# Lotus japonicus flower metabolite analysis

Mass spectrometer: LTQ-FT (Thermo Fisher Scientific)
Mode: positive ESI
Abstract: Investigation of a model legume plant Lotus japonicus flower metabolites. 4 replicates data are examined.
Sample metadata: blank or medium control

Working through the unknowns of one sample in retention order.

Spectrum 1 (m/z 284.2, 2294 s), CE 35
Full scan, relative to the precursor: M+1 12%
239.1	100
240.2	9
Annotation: Best ion formula, uncertain: C12H30NO6+. The call may need more than this one scan.

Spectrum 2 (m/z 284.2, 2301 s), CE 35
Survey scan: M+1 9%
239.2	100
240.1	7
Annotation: Best ion formula, uncertain: C12H30NO6+. The call may need more than this one scan.

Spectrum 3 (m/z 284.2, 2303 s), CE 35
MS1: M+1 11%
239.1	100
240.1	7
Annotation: Best ion formula, uncertain: C12H30NO6+. The call may need more than this one scan.

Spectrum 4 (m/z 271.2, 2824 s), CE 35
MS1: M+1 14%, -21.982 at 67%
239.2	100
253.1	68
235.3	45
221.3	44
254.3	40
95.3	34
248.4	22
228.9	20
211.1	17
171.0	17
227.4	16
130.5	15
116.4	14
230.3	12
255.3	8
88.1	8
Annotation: Best ion formula, uncertain: C15H27O4+. The call may need more than this one scan.
